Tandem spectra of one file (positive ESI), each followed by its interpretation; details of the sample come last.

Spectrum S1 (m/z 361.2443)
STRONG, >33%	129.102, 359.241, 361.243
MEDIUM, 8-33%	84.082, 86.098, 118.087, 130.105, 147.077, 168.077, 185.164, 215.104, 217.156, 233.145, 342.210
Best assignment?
Low-mass fragments fit 147.077 C5H11N2O3+, 118.087 C5H12NO2+. Retention time: 64 s.

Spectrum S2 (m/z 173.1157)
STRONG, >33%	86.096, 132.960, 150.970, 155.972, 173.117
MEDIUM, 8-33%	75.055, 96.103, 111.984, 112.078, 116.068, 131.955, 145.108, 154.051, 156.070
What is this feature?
Low-mass fragments fit 145.108 C5H13N4O+. Retention time: 59 s.

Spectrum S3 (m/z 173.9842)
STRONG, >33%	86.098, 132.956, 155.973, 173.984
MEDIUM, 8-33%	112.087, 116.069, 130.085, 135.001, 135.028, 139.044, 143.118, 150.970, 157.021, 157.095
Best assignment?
Precursor loses H2O to 155.973. Retention time: 58 s.

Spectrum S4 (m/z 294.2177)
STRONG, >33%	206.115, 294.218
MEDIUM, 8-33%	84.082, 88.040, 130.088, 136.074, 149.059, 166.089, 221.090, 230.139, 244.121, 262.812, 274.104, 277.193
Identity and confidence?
Best ion formula, uncertain: C16H28N3O2+. This scan alone may not settle the call. Retention time: 69 s.

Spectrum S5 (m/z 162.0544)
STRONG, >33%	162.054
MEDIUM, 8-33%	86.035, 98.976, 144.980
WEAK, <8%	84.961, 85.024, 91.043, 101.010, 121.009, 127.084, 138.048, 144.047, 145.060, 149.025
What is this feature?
Best ion formula, uncertain: C9H8NO2+. This scan alone may not settle the call. Retention time: 65 s.

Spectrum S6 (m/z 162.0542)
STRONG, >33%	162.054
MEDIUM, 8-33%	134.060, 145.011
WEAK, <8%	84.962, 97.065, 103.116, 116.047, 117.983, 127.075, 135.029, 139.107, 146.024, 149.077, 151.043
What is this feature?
Best ion formula, uncertain: C9H8NO2+. This scan alone may not settle the call. Retention time: 59 s.

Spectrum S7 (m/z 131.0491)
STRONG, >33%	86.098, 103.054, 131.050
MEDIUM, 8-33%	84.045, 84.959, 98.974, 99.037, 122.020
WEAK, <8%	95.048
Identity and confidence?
Precursor loses CO to 103.054. Low-mass fragments fit 103.054 C8H7+. Retention time: 70 s.

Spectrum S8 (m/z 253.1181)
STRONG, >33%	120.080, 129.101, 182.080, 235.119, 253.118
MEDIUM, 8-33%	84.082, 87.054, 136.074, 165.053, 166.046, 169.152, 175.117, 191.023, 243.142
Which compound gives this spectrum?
Best ion formula, uncertain: C12H17N2O4+. Retention time: 61 s.

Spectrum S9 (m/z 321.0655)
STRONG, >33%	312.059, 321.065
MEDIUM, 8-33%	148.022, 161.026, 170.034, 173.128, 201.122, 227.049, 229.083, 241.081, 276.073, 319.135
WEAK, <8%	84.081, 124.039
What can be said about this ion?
Low-mass fragments fit 84.081 C5H10N+. Commonly read as 84.081 (lysine or pipecolate immonium), though other structures fit. Retention time: 69 s.

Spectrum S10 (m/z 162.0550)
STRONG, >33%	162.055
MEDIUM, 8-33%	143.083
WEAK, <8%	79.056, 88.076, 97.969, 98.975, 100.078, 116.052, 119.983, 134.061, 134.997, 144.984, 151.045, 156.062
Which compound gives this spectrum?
Likely formula C9H7NO2 ([M+H]+, ion C9H8NO2+). Retention time: 60 s.

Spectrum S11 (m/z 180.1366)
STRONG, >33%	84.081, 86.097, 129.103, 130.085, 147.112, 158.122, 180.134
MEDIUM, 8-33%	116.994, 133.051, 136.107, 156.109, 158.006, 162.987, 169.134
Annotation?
Low-mass fragments fit 86.097 C5H12N+, 84.081 C5H10N+. Commonly read as 86.097 (leucine or isoleucine immonium), 84.081 (lysine or pipecolate immonium), though other structures fit. Retention time: 59 s.

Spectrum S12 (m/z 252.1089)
STRONG, >33%	136.062 [C5H6N5+ loss of C5H8O3]
MEDIUM, 8-33%	120.082, 252.109 [C10H14N5O3+ (precursor)]
WEAK, <8%	117.054, 129.106, 137.065
Annotation?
Likely formula C10H13N5O3 ([M+H]+, ion C10H14N5O3+). This scan alone may not settle the call. Estimated probability 0.85. Retention time: 65 s.

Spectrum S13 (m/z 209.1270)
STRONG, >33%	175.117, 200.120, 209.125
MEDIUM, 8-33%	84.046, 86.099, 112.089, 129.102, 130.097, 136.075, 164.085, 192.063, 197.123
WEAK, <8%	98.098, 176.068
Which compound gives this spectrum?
Unassigned. Retention time: 59 s.

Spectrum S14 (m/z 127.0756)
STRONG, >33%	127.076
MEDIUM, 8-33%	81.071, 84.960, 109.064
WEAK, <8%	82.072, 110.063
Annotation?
Best ion formula, uncertain: C7H11O2+. This spectrum alone may not be enough to confirm it. Retention time: 63 s.

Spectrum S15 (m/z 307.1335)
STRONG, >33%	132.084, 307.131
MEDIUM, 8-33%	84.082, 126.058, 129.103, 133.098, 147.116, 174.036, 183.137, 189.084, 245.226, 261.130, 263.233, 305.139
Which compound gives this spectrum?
Low-mass fragments fit 129.103 C6H13N2O+. Retention time: 64 s.

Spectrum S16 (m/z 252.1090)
STRONG, >33%	136.062 [C5H6N5+ loss of C5H8O3]
MEDIUM, 8-33%	120.081 [C8H10N+ loss of C2H4N4O3], 137.064, 252.108 [C10H14N5O3+ (precursor)]
WEAK, <8%	117.053, 129.102, 235.120
Best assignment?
Likely formula C10H13N5O3 ([M+H]+, ion C10H14N5O3+). This scan alone may not settle the call. Estimated probability 0.84. Retention time: 64 s.
Chance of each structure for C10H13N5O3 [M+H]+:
- cordycepin, Nc1ncnc2c1ncn2C1OC(CO)CC1O 0.23
- 5'-deoxyadenosine, CC1OC(n2cnc3c(N)ncnc32)C(O)C1O 0.06
- Oxetanocin A, Nc1ncnc2c1ncn2C1OC(CO)C1CO 0.05
- none of these 0.66

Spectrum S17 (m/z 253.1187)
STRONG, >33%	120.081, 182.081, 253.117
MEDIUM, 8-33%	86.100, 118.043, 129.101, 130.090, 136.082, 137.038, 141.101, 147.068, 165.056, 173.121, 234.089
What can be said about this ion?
Best ion formula, uncertain: C12H17N2O4+. This scan alone may not settle the call. Retention time: 59 s.

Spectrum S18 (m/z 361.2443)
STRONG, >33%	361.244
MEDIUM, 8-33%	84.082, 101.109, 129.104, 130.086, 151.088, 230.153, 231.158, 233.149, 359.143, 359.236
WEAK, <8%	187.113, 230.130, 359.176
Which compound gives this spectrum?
Low-mass fragments fit 130.086 C6H12NO2+. Retention time: 61 s.

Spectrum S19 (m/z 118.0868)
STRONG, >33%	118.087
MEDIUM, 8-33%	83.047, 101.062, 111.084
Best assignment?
Best ion formula, uncertain: C5H12NO2+. This scan alone may not settle the call. Retention time: 66 s.

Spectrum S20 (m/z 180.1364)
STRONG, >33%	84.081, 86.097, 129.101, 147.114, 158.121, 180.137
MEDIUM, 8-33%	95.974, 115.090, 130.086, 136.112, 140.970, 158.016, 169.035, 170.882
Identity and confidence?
Low-mass fragments fit 136.112 C9H14N+, 86.097 C5H12N+, 84.081 C5H10N+. Commonly read as 86.097 (leucine or isoleucine immonium), 84.081 (lysine or pipecolate immonium), though other structures fit. Retention time: 60 s.

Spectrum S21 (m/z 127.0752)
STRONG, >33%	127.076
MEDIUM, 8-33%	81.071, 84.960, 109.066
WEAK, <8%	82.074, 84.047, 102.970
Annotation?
Best ion formula, uncertain: C7H11O2+. This spectrum alone may not be enough to confirm it. Retention time: 62 s.

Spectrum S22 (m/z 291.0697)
STRONG, >33%	159.028 [C5H4N4NaO+ loss of C5H8O4], 291.071 [C10H12N4NaO5+ (precursor)]
MEDIUM, 8-33%	157.130, 215.138, 220.099, 228.100, 250.035, 289.150
WEAK, <8%	84.081 [C5H10N+], 86.099, 116.039, 177.087, 249.754, 263.130
What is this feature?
Best ion formula, uncertain: C10H12N4NaO5+. Estimated probability 0.68. Retention time: 66 s.
Chance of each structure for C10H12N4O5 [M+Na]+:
- Inosine, O=c1nc[nH]c2c1ncn2C1OC(CO)C(O)C1O 0.35
- none of these 0.65

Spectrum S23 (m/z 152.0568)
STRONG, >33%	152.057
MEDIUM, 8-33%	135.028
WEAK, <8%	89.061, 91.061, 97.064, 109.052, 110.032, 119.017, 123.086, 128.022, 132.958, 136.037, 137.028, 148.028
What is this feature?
Composition C5H6N5O+; not identified further. Retention time: 58 s.

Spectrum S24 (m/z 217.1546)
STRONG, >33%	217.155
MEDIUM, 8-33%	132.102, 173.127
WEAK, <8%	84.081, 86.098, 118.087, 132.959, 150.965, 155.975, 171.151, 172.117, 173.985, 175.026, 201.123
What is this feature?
Composition C10H21N2O3+; not identified further. This scan alone may not settle the call. Retention time: 65 s.

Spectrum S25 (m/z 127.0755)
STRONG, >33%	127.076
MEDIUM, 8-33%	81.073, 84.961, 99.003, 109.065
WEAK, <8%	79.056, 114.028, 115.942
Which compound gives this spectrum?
Best ion formula, uncertain: C7H11O2+. This spectrum alone may not be enough to confirm it. Retention time: 61 s.

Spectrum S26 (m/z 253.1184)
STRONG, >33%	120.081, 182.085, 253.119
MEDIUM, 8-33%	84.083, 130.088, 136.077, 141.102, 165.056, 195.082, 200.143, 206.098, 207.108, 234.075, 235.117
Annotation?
Likely formula C12H16N2O4 ([M+H]+, ion C12H17N2O4+). Retention time: 60 s.

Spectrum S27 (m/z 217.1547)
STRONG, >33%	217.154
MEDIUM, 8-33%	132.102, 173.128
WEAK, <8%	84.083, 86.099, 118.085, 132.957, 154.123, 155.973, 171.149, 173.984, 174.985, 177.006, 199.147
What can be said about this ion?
Best ion formula, uncertain: C10H21N2O3+. This scan alone may not settle the call. Retention time: 67 s.

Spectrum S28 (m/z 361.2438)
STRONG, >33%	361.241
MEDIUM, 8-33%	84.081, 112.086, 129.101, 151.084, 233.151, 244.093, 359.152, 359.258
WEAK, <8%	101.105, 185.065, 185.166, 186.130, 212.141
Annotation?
Low-mass fragments fit 112.086 C5H10N3+, 84.081 C5H10N+. Commonly read as 84.081 (lysine or pipecolate immonium), though other structures fit. Retention time: 60 s.

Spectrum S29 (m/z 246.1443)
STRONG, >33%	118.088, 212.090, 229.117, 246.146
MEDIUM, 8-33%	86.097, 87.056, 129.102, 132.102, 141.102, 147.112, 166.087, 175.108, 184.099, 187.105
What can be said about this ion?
Precursor loses NH3 to 229.117. Low-mass fragments fit 141.102 C7H13N2O+, 132.102 C6H14NO2+, 87.056 C3H7N2O+, 86.097 C5H12N+. Commonly read as 86.097 (leucine or isoleucine immonium), though other structures fit. Retention time: 70 s.

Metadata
Organism: Mus musculus
MS platform: maXis
Preparation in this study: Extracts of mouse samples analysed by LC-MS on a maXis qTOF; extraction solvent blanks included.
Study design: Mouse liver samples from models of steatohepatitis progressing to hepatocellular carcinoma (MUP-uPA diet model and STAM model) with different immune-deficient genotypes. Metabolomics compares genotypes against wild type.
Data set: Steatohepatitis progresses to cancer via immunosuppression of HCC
Tags: HCC, NAFLD, NASH
